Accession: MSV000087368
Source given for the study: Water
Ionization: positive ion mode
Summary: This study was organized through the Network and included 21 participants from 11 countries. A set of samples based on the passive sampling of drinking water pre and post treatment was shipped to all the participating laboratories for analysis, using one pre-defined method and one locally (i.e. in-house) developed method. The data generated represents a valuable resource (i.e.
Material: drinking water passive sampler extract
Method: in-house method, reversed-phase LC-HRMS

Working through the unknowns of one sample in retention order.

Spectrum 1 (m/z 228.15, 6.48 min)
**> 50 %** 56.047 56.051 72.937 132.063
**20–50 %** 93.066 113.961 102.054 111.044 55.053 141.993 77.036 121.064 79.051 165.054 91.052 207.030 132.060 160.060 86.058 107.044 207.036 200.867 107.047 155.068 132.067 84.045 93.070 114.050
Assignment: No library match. No formula scored well. Fragments with one fitting formula: 93.070 C7H9+.

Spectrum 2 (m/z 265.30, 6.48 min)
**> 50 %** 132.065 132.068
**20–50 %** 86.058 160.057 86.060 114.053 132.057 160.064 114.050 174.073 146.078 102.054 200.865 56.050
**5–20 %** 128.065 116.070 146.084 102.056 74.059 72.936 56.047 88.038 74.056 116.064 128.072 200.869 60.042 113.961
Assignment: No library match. No formula scored well. Fragments with one fitting formula: 56.050 C3H6N+.

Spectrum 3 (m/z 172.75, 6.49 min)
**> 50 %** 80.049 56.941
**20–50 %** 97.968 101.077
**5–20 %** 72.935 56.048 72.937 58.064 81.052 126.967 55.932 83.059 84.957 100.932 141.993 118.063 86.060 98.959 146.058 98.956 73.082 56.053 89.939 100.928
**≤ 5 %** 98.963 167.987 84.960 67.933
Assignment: Likely inorganic or metal-containing ion. A better scan would help confirm this.

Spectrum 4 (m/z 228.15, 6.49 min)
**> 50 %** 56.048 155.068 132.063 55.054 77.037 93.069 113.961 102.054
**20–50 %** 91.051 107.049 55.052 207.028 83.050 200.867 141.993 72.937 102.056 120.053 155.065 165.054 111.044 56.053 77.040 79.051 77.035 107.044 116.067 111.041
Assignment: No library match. No formula scored well. Fragments with one fitting formula: 55.054 C4H7+.

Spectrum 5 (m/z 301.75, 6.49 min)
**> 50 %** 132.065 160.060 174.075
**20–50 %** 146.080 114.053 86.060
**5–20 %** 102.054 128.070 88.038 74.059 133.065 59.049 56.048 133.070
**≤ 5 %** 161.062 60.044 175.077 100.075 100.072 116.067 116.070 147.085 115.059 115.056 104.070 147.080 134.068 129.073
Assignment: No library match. No formula scored well. Fragments with one fitting formula: 86.060 C4H8NO+, 59.049 C3H7O+.

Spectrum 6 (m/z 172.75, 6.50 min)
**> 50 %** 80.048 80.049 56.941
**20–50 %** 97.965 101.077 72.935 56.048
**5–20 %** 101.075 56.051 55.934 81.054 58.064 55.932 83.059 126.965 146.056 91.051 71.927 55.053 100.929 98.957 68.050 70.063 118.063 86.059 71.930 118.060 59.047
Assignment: Likely inorganic or metal-containing ion. A better scan would help confirm this.

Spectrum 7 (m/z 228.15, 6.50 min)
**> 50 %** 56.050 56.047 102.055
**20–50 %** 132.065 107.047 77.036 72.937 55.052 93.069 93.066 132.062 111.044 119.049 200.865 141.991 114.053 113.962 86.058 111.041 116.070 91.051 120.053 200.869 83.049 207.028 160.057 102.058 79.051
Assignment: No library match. No formula scored well. Fragments with one fitting formula: 56.050 C3H6N+.

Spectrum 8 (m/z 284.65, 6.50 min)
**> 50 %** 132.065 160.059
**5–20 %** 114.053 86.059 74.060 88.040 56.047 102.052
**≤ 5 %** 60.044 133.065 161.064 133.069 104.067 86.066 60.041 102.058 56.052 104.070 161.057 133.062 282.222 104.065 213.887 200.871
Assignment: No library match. No formula scored well. Fragments with one fitting formula: 74.060 C3H8NO+.

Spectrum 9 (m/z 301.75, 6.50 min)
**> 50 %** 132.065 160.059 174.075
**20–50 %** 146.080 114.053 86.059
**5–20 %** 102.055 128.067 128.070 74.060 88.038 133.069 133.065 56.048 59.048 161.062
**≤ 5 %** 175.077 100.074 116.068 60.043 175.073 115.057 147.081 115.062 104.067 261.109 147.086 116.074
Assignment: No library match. No formula scored well. Fragments with one fitting formula: 74.060 C3H8NO+.

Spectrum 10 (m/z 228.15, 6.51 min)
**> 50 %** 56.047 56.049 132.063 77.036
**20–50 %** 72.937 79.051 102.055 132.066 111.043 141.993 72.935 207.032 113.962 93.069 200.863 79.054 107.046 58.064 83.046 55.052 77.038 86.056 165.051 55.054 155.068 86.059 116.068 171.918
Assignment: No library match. No formula scored well. Fragments with one fitting formula: 79.054 C6H7+, 77.038 C6H5+, 56.049 C3H6N+, 55.054 C4H7+.

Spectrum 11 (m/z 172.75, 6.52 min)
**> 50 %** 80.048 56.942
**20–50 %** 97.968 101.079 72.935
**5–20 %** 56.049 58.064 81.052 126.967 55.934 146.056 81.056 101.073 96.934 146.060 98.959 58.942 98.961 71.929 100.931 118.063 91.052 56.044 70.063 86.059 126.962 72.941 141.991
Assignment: Likely inorganic or metal-containing ion. A better scan would help confirm this.

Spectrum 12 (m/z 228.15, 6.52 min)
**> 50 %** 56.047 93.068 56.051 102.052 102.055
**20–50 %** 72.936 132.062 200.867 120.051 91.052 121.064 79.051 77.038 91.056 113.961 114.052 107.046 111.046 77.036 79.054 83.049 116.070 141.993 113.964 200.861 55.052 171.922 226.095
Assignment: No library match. No formula scored well. Fragments with one fitting formula: 79.054 C6H7+, 77.038 C6H5+.

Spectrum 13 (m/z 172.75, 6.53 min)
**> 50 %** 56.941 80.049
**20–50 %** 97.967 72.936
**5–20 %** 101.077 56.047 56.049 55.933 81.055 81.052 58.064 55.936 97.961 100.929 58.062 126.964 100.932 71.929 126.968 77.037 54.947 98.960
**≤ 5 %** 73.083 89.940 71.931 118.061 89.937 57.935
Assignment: Likely inorganic or metal-containing ion. A better scan would help confirm this.

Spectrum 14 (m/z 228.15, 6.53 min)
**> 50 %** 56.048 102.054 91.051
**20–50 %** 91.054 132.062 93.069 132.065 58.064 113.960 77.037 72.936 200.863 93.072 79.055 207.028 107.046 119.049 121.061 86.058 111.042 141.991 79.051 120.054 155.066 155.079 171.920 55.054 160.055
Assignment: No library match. No formula scored well. Fragments with one fitting formula: 55.054 C4H7+.

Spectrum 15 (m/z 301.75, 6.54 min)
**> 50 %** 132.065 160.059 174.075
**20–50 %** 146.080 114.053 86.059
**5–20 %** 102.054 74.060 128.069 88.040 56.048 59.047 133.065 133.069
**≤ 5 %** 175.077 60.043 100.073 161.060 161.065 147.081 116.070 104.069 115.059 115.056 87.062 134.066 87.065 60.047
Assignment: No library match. No formula scored well. Fragments with one fitting formula: 88.040 C3H6NO2+, 74.060 C3H8NO+.

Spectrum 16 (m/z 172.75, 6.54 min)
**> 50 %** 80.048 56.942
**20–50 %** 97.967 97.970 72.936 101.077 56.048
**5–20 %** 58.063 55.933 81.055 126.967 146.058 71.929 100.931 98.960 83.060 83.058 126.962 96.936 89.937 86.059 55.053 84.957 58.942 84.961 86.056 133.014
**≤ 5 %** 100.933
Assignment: Likely inorganic or metal-containing ion. A better scan would help confirm this.

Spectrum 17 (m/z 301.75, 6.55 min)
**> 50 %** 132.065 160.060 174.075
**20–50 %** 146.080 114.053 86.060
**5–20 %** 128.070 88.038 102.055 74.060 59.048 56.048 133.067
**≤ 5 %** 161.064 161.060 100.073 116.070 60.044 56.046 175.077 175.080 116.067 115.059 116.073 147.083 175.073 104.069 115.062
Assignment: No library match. No formula scored well. Fragments with one fitting formula: 86.060 C4H8NO+, 74.060 C3H8NO+.

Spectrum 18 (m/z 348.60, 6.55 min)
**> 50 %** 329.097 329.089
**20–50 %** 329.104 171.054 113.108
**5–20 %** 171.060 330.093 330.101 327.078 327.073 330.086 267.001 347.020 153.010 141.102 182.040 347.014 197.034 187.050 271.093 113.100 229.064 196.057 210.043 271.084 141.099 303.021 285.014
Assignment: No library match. No formula scored well. Fragments with one fitting formula: 141.102 C7H13N2O+, 113.108 C6H13N2+.

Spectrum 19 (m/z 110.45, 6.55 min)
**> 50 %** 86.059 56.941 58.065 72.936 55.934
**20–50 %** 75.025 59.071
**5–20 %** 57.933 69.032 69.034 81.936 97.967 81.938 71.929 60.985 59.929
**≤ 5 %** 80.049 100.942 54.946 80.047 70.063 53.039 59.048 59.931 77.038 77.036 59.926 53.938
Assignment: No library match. No formula scored well.
